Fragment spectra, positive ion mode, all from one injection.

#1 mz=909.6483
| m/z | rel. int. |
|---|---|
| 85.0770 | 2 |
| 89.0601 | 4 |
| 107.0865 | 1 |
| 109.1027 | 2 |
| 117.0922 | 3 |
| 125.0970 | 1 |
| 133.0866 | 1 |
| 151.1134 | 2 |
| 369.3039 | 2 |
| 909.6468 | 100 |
Small ions: 133.0866 C6H13O3+, 89.0601 C4H9O2+. Possible markers: 133.0866 (polyethylene glycol unit), 89.0601 (polyethylene glycol unit). Elutes at 357 s.

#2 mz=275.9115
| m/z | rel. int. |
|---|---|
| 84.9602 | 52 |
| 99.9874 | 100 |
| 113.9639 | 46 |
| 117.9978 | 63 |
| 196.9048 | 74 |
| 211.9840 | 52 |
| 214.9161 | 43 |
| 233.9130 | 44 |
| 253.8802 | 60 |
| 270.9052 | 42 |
Likely inorganic or metal-containing ion. (p = 0.80). Elutes at 472 s.

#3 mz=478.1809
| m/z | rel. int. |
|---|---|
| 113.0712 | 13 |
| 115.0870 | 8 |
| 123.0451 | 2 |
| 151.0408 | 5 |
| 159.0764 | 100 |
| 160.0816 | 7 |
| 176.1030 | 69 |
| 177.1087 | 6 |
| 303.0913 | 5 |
Small ions: 159.0764 C6H11N2O3+, 115.0870 C5H11N2O+, 113.0712 C5H9N2O+. Elutes at 91 s.

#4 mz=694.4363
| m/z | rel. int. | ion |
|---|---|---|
| 85.1017 | 16 | C6H13+ |
| 87.0445 | 10 | C4H7O2+ |
| 89.0602 | 100 | C4H9O2+ |
| 117.0910 | 11 | C6H13O2+ |
| 133.0860 | 57 | C6H13O3+ |
| 177.1120 | 21 | C8H17O4+ |
| 184.0735 | 8 |  |
| 597.4575 | 21 | C31H65O10+ (H3NO3S lost) |
| 598.4651 | 11 |  |
| 614.4830 | 19 |  |
Likely formula C31H64O13S ([M+NH4]+, ion C31H68NO13S+). (p = 0.74). Elutes at 349 s.
Possible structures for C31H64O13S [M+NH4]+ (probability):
  0.35 CCCCCCCCCCCCCOCCOCCOCCOCCOCCOCCOCCOCCOCCOS(=O)(=O)O
  0.65 something else

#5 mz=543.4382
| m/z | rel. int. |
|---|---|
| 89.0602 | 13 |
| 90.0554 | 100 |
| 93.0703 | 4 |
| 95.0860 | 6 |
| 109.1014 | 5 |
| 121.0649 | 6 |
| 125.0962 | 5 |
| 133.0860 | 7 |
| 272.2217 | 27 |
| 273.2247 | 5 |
Formula candidates: C30H59N2O6+ (score 0.14, explains 89%). Small ions: 133.0860 C6H13O3+, 121.0649 C8H9O+, 109.1014 C8H13+, 95.0860 C7H11+, 90.0554 C3H8NO2+, 89.0602 C4H9O2+. Elutes at 313 s.

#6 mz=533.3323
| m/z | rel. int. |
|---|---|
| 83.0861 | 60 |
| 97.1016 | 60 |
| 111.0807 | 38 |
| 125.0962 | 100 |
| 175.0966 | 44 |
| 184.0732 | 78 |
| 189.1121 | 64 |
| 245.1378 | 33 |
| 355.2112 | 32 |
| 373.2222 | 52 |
Small ions: 111.0807 C7H11O+, 97.1016 C7H13+, 83.0861 C6H11+. Elutes at 270 s.

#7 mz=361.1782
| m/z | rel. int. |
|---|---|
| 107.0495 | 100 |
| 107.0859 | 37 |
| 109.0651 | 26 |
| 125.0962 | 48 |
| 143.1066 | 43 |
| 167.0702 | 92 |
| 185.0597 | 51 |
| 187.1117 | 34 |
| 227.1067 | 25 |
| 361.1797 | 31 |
Formula candidates: C17H30O6P+ (score 0.42, explains 100%). Small ions: 143.1066 C8H15O2+, 109.0651 C7H9O+, 107.0859 C8H11+, 107.0495 C7H7O+. Elutes at 198 s.

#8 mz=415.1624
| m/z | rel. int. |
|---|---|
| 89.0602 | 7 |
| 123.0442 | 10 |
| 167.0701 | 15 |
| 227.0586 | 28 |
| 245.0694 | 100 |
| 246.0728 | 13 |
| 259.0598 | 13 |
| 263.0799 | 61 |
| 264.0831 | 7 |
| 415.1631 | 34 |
Small ions: 123.0442 C7H7O2+, 89.0602 C4H9O2+. Elutes at 169 s.

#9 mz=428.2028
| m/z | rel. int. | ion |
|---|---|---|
| 86.0969 | 17 | C5H12N+ |
| 104.1074 | 77 | C5H14NO+ |
| 105.1106 | 5 |  |
| 124.9999 | 5 | C2H6O4P+ |
| 154.1225 | 5 | C9H16NO+ |
| 172.1329 | 6 | C9H18NO2+ |
| 184.0733 | 100 | C5H15NO4P+ |
| 185.0769 | 5 |  |
| 410.1930 | 6 | C17H33NO8P+ (H2O lost) |
| 428.2030 | 22 | C17H35NO9P+ (precursor) |
Probably LPC 9:1;O2, C17H34NO9P, as [M+H]+. (p = 0.77). Elutes at 135 s.

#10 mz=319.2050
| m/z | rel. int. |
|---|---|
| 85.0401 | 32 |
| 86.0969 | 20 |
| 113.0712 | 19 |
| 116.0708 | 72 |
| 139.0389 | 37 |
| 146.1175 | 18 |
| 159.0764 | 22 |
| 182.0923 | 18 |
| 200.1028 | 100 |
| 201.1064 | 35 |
Small ions: 159.0764 C6H11N2O3+, 146.1175 C7H16NO2+, 116.0708 C5H10NO2+, 113.0712 C5H9N2O+, 86.0969 C5H12N+, 85.0401 C3H5N2O+. Possible markers: 86.0969 (leucine or isoleucine immonium). Elutes at 104 s.

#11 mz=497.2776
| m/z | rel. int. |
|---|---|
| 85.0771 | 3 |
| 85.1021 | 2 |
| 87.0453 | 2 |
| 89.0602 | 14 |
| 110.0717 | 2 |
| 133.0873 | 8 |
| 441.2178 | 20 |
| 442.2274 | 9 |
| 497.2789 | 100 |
The ion is C28H43NaO4P+. This ion alone may not settle the call. Elutes at 387 s.

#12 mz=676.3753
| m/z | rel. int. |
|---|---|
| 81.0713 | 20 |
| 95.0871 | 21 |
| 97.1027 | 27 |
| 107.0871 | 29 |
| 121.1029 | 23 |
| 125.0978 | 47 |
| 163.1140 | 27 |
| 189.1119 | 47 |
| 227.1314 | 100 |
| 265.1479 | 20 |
No confident match or formula. Elutes at 288 s.

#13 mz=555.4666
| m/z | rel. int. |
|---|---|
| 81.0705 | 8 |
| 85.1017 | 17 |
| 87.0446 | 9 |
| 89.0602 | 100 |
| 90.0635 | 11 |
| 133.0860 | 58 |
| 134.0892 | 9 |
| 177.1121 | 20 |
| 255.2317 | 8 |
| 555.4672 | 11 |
Likely formula C29H60O8 ([M+NH4]+, ion C29H64NO8+). Likely class: Organooxygen compounds. What was isolated is the M+1 isotope of that ion. (p = 0.83). Elutes at 339 s.

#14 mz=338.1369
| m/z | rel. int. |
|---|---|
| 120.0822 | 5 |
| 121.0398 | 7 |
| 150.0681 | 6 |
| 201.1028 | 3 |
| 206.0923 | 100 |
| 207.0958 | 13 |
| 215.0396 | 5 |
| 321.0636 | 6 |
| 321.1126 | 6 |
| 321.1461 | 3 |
Formula candidates: C12H24N3O6S+ (score 0.22, explains 55%). Elutes at 56 s.

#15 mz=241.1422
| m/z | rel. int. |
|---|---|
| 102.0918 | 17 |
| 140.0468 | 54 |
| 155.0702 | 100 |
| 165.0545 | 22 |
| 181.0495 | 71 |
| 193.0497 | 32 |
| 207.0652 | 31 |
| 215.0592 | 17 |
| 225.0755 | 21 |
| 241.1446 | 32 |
Small ions: 155.0702 C8H11O3+, 102.0918 C5H12NO+. Elutes at 79 s.

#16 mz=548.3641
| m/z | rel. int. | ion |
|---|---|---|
| 87.0445 | 13 | C4H7O2+ |
| 89.0602 | 100 | C4H9O2+ |
| 133.0860 | 90 | C6H13O3+ |
| 177.1122 | 29 | C8H17O4+ |
| 181.0495 | 13 | C9H9O4+ |
| 206.0562 | 14 |  |
| 249.1118 | 21 | C14H17O4+ |
| 320.1015 | 13 |  |
| 365.0844 | 13 |  |
| 548.3641 | 13 | C24H54NO12+ (precursor) |
Likely formula C24H50O12 ([M+NH4]+, ion C24H54NO12+). Likely class: Organooxygen compounds. (p = 0.89). Elutes at 142 s.
Possible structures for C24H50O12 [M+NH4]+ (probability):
  0.08 CCOCCOCCOCCOCCOCCOCCOCCOCCOCCOCCOCCO (in silico)
  0.03 OCCOCCOCCOCCOCCCCOCCOCCOCCOCCOCCOCCO (in silico)
  0.89 something else

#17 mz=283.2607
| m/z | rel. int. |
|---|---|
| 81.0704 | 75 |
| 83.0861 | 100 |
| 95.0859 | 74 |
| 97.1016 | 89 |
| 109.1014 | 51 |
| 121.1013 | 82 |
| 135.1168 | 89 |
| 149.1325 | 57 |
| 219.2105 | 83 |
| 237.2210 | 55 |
Small ions: 83.0861 C6H11+, 81.0704 C6H9+. Elutes at 345 s.

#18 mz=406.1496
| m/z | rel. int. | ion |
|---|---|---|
| 87.0446 | 9 | C4H7O2+ |
| 104.0710 | 31 | C4H10NO2+ |
| 123.0442 | 15 | C7H7O2+ |
| 139.0390 | 14 | C7H7O3+ |
| 151.0389 | 51 | C8H7O3+ |
| 165.0548 | 6 | C9H9O3+ |
| 181.0495 | 8 | C9H9O4+ |
| 303.0860 | 100 | C16H15O6+ |
| 304.0893 | 21 |  |
| 347.1675 | 39 |  |
Likely formula C20H23NO8 ([M+H]+, ion C20H24NO8+). (p = 0.75). Elutes at 102 s.
Possible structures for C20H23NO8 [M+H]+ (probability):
  0.14 O=C(O)CCCNCc1c(O)cc(O)c2c1OC(c1ccc(O)c(O)c1)C(O)C2 (in silico)
  0.86 something else

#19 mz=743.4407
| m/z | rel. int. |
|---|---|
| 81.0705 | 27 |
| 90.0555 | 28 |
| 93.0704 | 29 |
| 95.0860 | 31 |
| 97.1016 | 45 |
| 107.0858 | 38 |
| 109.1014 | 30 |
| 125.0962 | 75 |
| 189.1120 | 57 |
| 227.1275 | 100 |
Small ions: 109.1014 C8H13+, 107.0858 C8H11+, 97.1016 C7H13+, 95.0860 C7H11+, 93.0704 C7H9+, 90.0555 C3H8NO2+, 81.0705 C6H9+. Elutes at 312 s.

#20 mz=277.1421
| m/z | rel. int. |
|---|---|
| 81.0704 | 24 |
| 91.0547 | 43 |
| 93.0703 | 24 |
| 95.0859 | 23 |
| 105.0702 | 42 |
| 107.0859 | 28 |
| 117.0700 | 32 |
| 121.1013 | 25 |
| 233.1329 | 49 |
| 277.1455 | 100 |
Small ions: 117.0700 C9H9+, 107.0859 C8H11+, 105.0702 C8H9+, 95.0859 C7H11+, 93.0703 C7H9+, 91.0547 C7H7+, 81.0704 C6H9+. Possible markers: 91.0547 (benzyl or tropylium). Elutes at 255 s.

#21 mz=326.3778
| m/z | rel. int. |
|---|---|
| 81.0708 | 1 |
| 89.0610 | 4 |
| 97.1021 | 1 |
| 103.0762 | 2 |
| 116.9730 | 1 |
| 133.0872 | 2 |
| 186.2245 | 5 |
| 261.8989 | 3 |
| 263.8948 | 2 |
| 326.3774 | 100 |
Tentative composition C22H48N+. Elutes at 384 s.

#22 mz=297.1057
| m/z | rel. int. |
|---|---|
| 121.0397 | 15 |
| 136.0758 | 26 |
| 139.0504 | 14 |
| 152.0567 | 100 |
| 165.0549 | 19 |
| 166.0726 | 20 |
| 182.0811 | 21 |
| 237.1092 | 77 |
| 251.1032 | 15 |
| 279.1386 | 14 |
Small ions: 166.0726 C6H8N5O+, 139.0504 C6H7N2O2+, 136.0758 C8H10NO+. Possible markers: 136.0758 (tyrosine immonium). Elutes at 36 s.

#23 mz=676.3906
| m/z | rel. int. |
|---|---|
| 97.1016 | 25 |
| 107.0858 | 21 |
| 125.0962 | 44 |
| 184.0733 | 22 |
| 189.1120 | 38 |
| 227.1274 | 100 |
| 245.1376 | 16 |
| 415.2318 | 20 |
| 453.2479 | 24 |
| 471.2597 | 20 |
Formula candidates: C33H58NO13+ (score 0.66, explains 96%). Top candidate: [M+NH4]+ of C33H54O13. Assuming C33H58NO13+: peaks explained: 471.2597 C24H39O9+, 453.2479 C24H37O8+, 415.2318 C21H35O8+, 245.1376 C12H21O5+, 227.1274 C12H19O4+, 189.1120 C9H17O4+, 107.0858 C8H11+, 97.1016 C7H13+. Elutes at 294 s.

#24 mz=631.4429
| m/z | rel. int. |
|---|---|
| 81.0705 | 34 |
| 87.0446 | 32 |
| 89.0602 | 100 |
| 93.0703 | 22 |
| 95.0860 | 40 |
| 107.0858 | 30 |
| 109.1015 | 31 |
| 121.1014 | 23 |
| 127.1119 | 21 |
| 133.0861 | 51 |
Formula candidates: C34H63O10+ (score 0.27, explains 96%). Small ions: 133.0861 C6H13O3+, 127.1119 C8H15O+, 109.1015 C8H13+, 107.0858 C8H11+, 95.0860 C7H11+, 93.0703 C7H9+, 89.0602 C4H9O2+, 87.0446 C4H7O2+, 81.0705 C6H9+. Possible markers: 133.0861 (polyethylene glycol unit), 89.0602 (polyethylene glycol unit). Elutes at 339 s.

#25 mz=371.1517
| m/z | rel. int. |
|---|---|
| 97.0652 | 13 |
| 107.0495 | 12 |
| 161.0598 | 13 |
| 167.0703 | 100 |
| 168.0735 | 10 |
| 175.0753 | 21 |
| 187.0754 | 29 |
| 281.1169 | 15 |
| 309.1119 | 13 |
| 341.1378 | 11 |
Formula candidates: C18H27O6S+ (score 0.13, explains 79%). Small ions: 107.0495 C7H7O+, 97.0652 C6H9O+. Elutes at 183 s.

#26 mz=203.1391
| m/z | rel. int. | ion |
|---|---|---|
| 87.0558 | 22 | C3H7N2O+ |
| 89.0350 | 23 | C2H5N2O2+ |
| 99.0808 | 18 | C6H11O+ |
| 114.1280 | 32 | C7H16N+ (C2H3NO3 lost) |
| 123.0806 | 54 |  |
| 141.0909 | 19 | C8H13O2+ (CH6N2O lost) |
| 142.1226 | 54 | C8H16NO+ (CH3NO2 lost) |
| 169.0858 | 18 |  |
| 187.0965 | 44 |  |
| 203.1390 | 100 | C9H19N2O3+ (precursor) |
The ion is C9H19N2O3+. This scan alone may not settle the call. (p = 0.95). Elutes at 123 s.
Possible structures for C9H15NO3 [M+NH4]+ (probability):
  0.29 prima-1, O=C1C2CCN(CC2)C1(CO)CO
  0.71 something else

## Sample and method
Organism or sample type: Homo sapiens
MS platform: Q Exactive
Preparation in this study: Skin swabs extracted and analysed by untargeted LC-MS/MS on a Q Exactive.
Material: skin swab
Project: MS Person Group 2
Tags: Human skin, metabolomics, meta-metabolimcs
Accession: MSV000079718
